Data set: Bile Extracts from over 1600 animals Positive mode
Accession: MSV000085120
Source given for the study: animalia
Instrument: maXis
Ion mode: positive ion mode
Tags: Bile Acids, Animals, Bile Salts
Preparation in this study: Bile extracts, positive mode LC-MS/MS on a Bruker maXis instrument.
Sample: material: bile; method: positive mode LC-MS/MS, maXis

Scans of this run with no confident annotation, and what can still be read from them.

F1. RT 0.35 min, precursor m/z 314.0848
strong (>30%): 296.0724 [C11H15NNaO7+ (loss of H2O)] 314.0855 [C11H17NNaO8+ (precursor)]
medium (5-30%): 105.0238 135.0058 [C5H4NaO3+] 136.0576 152.0128 152.0281 160.0418 175.0347 176.0704 [C10H10NO2+] 185.0451 [C8H9O5+] 196.0910 206.0390 224.0510 226.0630 227.1355 241.0395 269.0781 278.0609 297.0692
Assignment: Tentative composition C11H17NNaO8+. This scan alone may not settle the call.

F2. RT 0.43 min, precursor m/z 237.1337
strong (>30%): 122.0697 123.0793 124.0863 [C6H10N3+] 209.1402 [C10H17N4O+ (loss of CO)] 237.1351 [C11H17N4O2+ (precursor)]
medium (5-30%): 109.0428 110.0715 [C5H8N3+] 124.0594 128.0546 137.0865 139.0937 146.0566 149.1015 150.0708 151.0920 152.0814 [C7H10N3O+ (loss of C4H7NO)] 174.1038 192.1113 210.1327
weak (<5%): 125.0848 191.1320 220.1227
Assignment: Tentative composition C11H17N4O2+. This ion alone may not settle the call.

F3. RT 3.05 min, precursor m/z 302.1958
strong (>30%): 203.0923 [C10H11N4O+ (loss of C6H13N)] 246.1338 [C12H16N5O+ (loss of C4H8)]
medium (5-30%): 119.0751 229.1058 247.1371 259.1577 302.1983 [C16H24N5O+ (precursor)]
weak (<5%): 119.0497 120.0731 144.0818 145.0885 160.0898 171.0943 175.0624 201.0786 202.0751 216.1181 217.0967 241.1042 244.1155 247.0744 260.1029
Assignment: [M+H]+ of C16H23N5O; best candidate, uncertain: 2-butan-2-yl-4-(4-piperazin-1-ylphenyl)-1,2,4-triazol-3-one, CCC(C)n1ncn(-c2ccc(N3CCNCC3)cc2)c1=O. This scan alone may not settle the call.
Ranked candidates for C16H23N5O [M+H]+: 2-butan-2-yl-4-(4-piperazin-1-ylphenyl)-1,2,4-triazol-3-one, CCC(C)n1ncn(-c2ccc(N3CCNCC3)cc2)c1=O 0.64 | not listed 0.36

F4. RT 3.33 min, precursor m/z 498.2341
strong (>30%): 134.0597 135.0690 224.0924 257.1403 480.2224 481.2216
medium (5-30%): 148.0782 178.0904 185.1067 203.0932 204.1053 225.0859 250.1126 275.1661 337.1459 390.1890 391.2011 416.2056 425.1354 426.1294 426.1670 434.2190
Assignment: Precursor loses H2O to 480.2224, CH2O2 + H2O to 434.2190. Formula: undetermined. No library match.

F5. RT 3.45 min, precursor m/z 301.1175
strong (>30%): 199.1234 [C13H15N2+] 210.0935 227.1186 [C14H15N2O+ (loss of C2H2O3)] 228.1029 [C14H14NO2+ (loss of C2H3NO2)] 240.0905 255.1118 [C15H15N2O2+ (loss of CH2O2)] 256.1000
medium (5-30%): 162.0579 169.0870 186.0905 [C12H12NO+] 200.1075 [C13H14NO+] 211.0908 212.0959 213.0987 214.0821 226.0758 227.0822 [C13H11N2O2+ (loss of C3H6O2)] 228.0685 241.0952 246.1096 246.1365 257.0996
Assignment: Likely formula C16H16N2O4 ([M+H]+, ion C16H17N2O4+).

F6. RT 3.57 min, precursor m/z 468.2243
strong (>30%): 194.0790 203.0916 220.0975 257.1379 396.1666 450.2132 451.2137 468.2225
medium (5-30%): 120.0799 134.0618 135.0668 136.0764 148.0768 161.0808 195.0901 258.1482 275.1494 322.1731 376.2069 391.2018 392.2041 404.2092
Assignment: Precursor loses H2O to 450.2132, CH2O2 + H2O to 404.2092. Fragments with one fitting formula: 136.0764 C8H10NO+, 120.0799 C8H10N+. Possible markers: 120.0799 (phenylalanine immonium). Formula: undetermined. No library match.

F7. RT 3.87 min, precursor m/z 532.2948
strong (>30%): 126.0219 [C2H8NO3S+] 159.1202 [C9H19S+] 199.1478 [C15H19+] 208.0650 209.1331 [C16H17+] 213.1633 [C16H21+] 335.2339 351.2320 [C24H31O2+] 460.2550 462.2596 478.2541
medium (5-30%): 147.1193 [C8H19S+] 148.0068 [C4H6NO3S+] 157.1004 [C12H13+] 161.1317 [C12H17+] 197.1329 [C15H17+] 225.1585 227.1431 [C16H19O+] 252.1802 [C11H26NO5+] 333.2204 [C24H29O+] 352.2331 353.2428
Assignment: Tentative composition C26H46NO8S+. Class: Steroids and steroid derivatives.

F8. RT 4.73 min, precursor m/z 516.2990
strong (>30%): 126.0219 [C2H8NO3S+] 201.1623 [C15H21+] 208.0661 209.1332 [C16H17+] 227.1450 [C13H23OS+] 319.2383 337.2539 339.2645 462.2679 [C26H40NO4S+ (loss of 3 H2O)] 464.2802 465.2856
medium (5-30%): 161.1340 199.1486 [C15H19+] 211.1489 [C16H19+] 213.1628 [C16H21+] 215.1781 [C16H23+] 229.1593 [C16H21O+] 241.1906 338.2552 399.3190 463.2656 502.2268
Assignment: Ion formula C26H46NO7S+; adduct and structure open. Class: Steroids and steroid derivatives.

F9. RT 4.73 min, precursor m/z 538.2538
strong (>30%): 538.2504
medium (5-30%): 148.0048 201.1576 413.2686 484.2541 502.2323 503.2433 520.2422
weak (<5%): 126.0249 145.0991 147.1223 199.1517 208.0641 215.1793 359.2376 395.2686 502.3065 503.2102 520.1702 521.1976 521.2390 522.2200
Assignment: Precursor loses H2O to 520.2422, 2 H2O to 502.2323. Formula: undetermined. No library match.

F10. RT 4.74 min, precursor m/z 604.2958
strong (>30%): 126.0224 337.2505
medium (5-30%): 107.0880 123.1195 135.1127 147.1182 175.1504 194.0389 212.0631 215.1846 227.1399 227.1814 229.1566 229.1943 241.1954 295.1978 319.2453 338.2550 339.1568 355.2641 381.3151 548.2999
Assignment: Fragments with one fitting formula: 135.1127 C5H15N2O2+. Formula: undetermined. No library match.

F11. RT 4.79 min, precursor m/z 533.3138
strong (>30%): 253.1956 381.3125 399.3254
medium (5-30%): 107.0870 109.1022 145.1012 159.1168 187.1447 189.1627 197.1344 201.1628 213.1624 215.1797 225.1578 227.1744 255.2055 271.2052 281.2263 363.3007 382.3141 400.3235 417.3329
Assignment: Ion formula C27H49O8S+; adduct and structure open. This scan alone may not settle the call.

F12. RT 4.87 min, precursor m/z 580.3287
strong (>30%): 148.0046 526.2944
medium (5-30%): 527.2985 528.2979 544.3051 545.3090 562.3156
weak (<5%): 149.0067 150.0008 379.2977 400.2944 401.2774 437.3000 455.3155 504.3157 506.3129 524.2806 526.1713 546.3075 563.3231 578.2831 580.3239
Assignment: Likely formula C29H51NO7S ([M+Na]+, ion C29H51NNaO7S+).

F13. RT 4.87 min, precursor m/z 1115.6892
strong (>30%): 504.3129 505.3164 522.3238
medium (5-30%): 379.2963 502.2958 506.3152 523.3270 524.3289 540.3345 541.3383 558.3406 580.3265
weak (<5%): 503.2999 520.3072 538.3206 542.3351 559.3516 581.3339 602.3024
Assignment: Ion formula C58H103N2O14S2+; adduct and structure open.

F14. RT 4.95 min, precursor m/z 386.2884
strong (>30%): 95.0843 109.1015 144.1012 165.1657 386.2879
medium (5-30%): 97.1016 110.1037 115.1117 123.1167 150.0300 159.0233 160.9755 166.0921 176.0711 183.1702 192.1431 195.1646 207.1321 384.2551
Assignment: Tentative composition C21H40NO5+. This scan alone may not settle the call.

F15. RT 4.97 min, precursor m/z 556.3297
strong (>30%): 126.0221 [C2H8NO3S+] 201.1635 [C15H21+] 236.0585 [C8H14NO5S+] 253.1942 [C19H25+] 321.2554 379.2969 [C27H39O+] 502.2961 [C29H44NO4S+ (loss of 3 H2O)] 504.3131
medium (5-30%): 145.1015 [C11H13+] 147.1168 [C11H15+] 159.1166 [C12H15+] 161.1338 213.1648 215.1782 [C16H23+] 241.1929 255.2097 [C19H27+] 349.2876 [C26H37+] 377.2785 473.3219 503.3027 [C26H47O7S+ (loss of C3H3N)] 505.3130 [C29H45O7+ (loss of H5NS)] 520.3110 [C29H46NO5S+ (loss of 2 H2O)]
Assignment: Ion formula C29H50NO7S+; adduct and structure open. Class: Steroids and steroid derivatives.

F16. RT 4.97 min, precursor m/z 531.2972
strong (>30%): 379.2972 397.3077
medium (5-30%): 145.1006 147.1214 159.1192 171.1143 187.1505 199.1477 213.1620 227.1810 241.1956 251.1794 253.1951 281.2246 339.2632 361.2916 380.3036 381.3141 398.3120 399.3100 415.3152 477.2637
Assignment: Ion formula C27H47O8S+; adduct and structure open. Some main peaks are unassigned, so the spectrum may be mixed.

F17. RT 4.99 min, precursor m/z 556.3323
strong (>30%): 126.0221 [C2H8NO3S+] 145.1012 [C11H13+] 159.1159 [C12H15+] 201.1633 [C15H21+] 213.1649 236.0594 [C8H14NO5S+] 253.1964 255.2106 [C19H27+] 321.2546 379.2956 473.3217 502.2966 [C29H44NO4S+ (loss of 3 H2O)] 503.2939 504.3128
medium (5-30%): 161.1349 [C9H21S+] 199.1478 [C15H19+] 215.1782 [C16H23+] 227.1782 [C17H23+] 250.1075 [C13H16NO4+] 349.2890 [C26H37+] 474.3242 [C25H48NO5S+ (loss of C4H2O2)] 505.3189
Assignment: Ion formula C29H50NO7S+; adduct and structure open. Class: Steroids and steroid derivatives. This scan alone may not settle the call.

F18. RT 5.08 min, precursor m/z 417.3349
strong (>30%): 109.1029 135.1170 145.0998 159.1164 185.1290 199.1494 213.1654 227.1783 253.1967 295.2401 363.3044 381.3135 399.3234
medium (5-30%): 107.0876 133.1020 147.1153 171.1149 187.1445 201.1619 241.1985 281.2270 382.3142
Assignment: [M+H-2H2O]+ of C27H48O5; a weak lead is 5beta-cholestane-3alpha,7alpha,12alpha,24,26-pentol, CC(CO)C(O)CCC(C)C1CCC2C3C(O)CC4CC(O)CCC4(C)C3CC(O)C12C or something close to it.

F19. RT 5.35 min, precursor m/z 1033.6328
strong (>30%): 463.2860 481.2968 482.3007
medium (5-30%): 365.3168 383.3290 [C27H43O+] 384.3318 401.3397 [C27H45O2+] 402.3441 464.2891 465.2880 483.2989 517.3176
weak (<5%): 366.3214 499.3070
Assignment: Tentative composition C54H97O14S2+. Class: Steroids and steroid derivatives.

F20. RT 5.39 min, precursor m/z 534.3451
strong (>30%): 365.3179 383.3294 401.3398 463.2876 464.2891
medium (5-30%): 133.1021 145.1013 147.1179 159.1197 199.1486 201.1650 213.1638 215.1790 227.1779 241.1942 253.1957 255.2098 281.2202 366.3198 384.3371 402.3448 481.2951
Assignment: Tentative composition C27H52NO7S+.

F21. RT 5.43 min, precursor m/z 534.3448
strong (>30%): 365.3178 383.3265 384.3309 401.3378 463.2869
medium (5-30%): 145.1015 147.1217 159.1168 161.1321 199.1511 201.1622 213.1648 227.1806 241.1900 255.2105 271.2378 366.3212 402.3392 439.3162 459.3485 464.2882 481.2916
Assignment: Ion formula C27H52NO7S+; adduct and structure open. This scan alone may not settle the call.

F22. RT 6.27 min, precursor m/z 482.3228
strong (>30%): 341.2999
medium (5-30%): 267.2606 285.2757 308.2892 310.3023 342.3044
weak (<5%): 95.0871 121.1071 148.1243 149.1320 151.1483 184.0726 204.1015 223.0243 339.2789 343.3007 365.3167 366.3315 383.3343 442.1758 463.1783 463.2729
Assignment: Tentative composition C23H49NO7P+. This ion alone may not settle the call.
